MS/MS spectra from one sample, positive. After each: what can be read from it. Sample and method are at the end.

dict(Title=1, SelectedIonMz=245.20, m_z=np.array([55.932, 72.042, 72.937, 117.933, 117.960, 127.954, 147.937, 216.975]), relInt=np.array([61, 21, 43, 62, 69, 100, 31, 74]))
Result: Likely inorganic or metal-containing ion. This scan alone may not settle the call. Estimated probability 0.78. RT = 2.4 min

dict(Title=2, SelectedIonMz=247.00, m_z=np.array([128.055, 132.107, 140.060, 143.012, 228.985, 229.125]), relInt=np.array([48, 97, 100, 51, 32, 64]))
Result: Likely inorganic or metal-containing ion. This scan alone may not settle the call. Estimated probability 0.78. RT = 2.4 min

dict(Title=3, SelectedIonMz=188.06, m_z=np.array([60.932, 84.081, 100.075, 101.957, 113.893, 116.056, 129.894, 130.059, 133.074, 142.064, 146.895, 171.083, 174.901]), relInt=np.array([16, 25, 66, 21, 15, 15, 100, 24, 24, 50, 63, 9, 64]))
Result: Likely inorganic or metal-containing ion. This scan alone may not settle the call. Estimated probability 0.78. RT = 2.4 min

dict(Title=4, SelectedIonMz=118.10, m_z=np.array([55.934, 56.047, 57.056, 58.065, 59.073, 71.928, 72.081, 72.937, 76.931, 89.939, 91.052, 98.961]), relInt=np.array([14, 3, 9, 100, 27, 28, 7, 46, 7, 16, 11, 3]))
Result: Unknown. RT = 2.4 min

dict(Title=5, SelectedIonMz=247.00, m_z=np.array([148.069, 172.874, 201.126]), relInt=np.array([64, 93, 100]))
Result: Likely inorganic or metal-containing ion. This scan alone may not settle the call. Estimated probability 0.78. RT = 2.4 min

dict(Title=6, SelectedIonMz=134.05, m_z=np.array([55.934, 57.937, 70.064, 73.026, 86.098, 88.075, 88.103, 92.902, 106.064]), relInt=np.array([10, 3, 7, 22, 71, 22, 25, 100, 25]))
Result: Likely inorganic or metal-containing ion. This scan alone may not settle the call. Estimated probability 0.78. RT = 2.4 min

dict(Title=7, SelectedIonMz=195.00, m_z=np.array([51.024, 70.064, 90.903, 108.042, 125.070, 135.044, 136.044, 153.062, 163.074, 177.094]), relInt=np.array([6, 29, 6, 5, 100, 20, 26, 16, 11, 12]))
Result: Likely inorganic or metal-containing ion. This scan alone may not settle the call. Estimated probability 0.78. RT = 2.4 min

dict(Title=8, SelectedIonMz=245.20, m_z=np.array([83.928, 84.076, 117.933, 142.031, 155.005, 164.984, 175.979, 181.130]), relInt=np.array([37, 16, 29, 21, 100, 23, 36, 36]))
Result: Likely inorganic or metal-containing ion. This scan alone may not settle the call. Estimated probability 0.78. RT = 2.4 min

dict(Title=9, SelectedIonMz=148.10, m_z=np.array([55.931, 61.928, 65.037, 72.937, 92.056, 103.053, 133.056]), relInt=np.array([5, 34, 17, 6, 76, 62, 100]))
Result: Likely inorganic or metal-containing ion. This scan alone may not settle the call. Estimated probability 0.78. RT = 2.4 min

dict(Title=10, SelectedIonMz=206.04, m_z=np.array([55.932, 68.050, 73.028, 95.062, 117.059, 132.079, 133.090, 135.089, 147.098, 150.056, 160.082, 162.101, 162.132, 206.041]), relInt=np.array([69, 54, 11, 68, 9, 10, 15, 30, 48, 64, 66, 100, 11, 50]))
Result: Likely inorganic or metal-containing ion. This scan alone may not settle the call. Estimated probability 0.78. RT = 2.4 min

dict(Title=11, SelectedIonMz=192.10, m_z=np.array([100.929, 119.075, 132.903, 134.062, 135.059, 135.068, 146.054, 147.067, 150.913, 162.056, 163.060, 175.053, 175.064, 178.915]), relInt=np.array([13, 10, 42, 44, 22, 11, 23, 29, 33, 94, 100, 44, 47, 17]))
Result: Likely inorganic or metal-containing ion. This scan alone may not settle the call. Estimated probability 0.78. RT = 2.4 min

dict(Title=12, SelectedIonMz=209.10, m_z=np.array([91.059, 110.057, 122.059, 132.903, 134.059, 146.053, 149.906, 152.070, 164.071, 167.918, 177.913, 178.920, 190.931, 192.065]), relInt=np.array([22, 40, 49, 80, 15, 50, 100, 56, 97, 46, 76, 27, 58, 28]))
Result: Likely inorganic or metal-containing ion. This scan alone may not settle the call. Estimated probability 0.78. RT = 2.4 min

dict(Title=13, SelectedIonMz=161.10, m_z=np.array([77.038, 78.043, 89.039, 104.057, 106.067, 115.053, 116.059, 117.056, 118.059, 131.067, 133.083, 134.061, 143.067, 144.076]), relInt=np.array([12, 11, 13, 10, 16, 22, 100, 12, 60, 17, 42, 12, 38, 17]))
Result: Likely inorganic or metal-containing ion. This scan alone may not settle the call. Estimated probability 0.78. RT = 2.4 min

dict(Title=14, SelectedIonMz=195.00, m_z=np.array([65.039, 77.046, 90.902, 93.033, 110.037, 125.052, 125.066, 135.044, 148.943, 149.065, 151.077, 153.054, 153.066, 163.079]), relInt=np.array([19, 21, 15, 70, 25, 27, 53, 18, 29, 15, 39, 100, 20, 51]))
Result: Likely inorganic or metal-containing ion. This scan alone may not settle the call. Estimated probability 0.78. RT = 2.4 min

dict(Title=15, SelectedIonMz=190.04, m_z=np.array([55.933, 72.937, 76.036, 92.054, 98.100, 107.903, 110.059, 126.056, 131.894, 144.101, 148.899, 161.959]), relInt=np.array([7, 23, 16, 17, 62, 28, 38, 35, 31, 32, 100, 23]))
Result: Likely inorganic or metal-containing ion. This scan alone may not settle the call. Estimated probability 0.78. RT = 2.4 min

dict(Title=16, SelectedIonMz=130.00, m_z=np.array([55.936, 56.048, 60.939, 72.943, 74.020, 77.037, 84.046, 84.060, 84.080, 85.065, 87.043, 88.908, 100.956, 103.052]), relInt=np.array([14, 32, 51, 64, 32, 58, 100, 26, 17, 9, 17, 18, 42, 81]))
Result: Likely inorganic or metal-containing ion. This scan alone may not settle the call. Estimated probability 0.78. RT = 2.4 min

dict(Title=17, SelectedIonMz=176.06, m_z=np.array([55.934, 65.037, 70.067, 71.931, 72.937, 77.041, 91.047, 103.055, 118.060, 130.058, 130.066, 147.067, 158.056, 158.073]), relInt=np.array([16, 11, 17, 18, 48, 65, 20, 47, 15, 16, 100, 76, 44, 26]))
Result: Likely inorganic or metal-containing ion. This scan alone may not settle the call. Estimated probability 0.78. RT = 2.4 min

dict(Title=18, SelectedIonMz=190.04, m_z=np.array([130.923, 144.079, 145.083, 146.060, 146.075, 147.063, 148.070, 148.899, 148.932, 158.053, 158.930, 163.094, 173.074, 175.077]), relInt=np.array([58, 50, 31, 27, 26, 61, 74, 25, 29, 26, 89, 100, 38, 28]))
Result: Likely inorganic or metal-containing ion. This scan alone may not settle the call. Estimated probability 0.78. RT = 2.4 min

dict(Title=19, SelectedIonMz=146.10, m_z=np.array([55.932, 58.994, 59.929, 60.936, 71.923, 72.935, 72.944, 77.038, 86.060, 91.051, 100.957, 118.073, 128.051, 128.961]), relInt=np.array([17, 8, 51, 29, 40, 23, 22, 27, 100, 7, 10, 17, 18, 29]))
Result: Likely inorganic or metal-containing ion. This scan alone may not settle the call. Estimated probability 0.78. RT = 2.4 min

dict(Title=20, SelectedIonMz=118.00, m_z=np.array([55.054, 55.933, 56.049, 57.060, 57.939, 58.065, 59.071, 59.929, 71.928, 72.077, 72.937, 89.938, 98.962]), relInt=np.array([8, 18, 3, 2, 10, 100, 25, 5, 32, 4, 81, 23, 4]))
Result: Likely inorganic or metal-containing ion. Estimated probability 0.80. RT = 2.4 min

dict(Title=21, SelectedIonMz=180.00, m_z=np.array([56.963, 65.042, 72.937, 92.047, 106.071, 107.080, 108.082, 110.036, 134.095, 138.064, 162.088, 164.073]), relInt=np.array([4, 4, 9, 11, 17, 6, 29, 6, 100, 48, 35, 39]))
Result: Likely inorganic or metal-containing ion. This scan alone may not settle the call. Estimated probability 0.78. RT = 2.4 min

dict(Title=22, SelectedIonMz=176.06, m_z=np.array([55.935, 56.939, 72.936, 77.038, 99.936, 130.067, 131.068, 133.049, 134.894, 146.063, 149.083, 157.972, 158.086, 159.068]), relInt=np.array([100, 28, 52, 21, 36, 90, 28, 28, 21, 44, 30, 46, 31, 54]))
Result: Likely inorganic or metal-containing ion. This scan alone may not settle the call. Estimated probability 0.78. RT = 2.4 min

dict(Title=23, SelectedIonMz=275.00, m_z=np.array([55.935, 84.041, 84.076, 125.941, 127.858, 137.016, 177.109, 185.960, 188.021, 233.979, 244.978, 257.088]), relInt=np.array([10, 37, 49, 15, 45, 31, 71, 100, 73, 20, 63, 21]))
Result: Likely inorganic or metal-containing ion. This scan alone may not settle the call. Estimated probability 0.78. RT = 2.4 min

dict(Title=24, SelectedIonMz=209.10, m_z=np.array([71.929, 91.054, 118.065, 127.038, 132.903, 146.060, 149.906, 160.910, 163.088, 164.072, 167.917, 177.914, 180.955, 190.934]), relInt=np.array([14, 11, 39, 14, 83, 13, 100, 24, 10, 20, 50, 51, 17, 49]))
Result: Likely inorganic or metal-containing ion. Estimated probability 0.80. RT = 2.4 min

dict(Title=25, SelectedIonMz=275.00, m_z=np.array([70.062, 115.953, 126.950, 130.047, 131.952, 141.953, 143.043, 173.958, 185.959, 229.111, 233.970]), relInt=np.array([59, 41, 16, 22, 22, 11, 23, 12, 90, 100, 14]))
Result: Likely inorganic or metal-containing ion. This scan alone may not settle the call. Estimated probability 0.78. RT = 2.4 min

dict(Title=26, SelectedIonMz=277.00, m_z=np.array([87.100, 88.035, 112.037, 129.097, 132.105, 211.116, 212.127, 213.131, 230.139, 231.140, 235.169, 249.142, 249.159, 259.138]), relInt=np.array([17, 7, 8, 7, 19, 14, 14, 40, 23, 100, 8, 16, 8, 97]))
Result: Likely inorganic or metal-containing ion. This scan alone may not settle the call. Estimated probability 0.78. The spectrum may be mixed. RT = 2.4 min

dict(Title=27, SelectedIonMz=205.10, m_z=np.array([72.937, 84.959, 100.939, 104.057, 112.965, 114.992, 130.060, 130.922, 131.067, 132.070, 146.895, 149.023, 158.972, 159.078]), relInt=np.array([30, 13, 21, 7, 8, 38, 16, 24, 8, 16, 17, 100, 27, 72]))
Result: Likely inorganic or metal-containing ion. This scan alone may not settle the call. Estimated probability 0.78. RT = 2.4 min

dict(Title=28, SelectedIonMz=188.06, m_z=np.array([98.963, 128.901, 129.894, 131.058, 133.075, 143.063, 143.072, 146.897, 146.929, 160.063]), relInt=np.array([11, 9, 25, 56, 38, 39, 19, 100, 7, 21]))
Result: Likely inorganic or metal-containing ion. This scan alone may not settle the call. Estimated probability 0.78. RT = 2.4 min

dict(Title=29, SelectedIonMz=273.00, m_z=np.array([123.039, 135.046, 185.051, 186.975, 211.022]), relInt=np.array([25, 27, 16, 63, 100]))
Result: Likely inorganic or metal-containing ion. This scan alone may not settle the call. Estimated probability 0.78. RT = 2.4 min

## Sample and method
Species: Mus musculus
Acquired on: ABI Sciex 5600 TripleTOF
Material: serum
Genotype: Ahr heterozygous (Ahr+/-)
Treatment: none (chow diet)
Run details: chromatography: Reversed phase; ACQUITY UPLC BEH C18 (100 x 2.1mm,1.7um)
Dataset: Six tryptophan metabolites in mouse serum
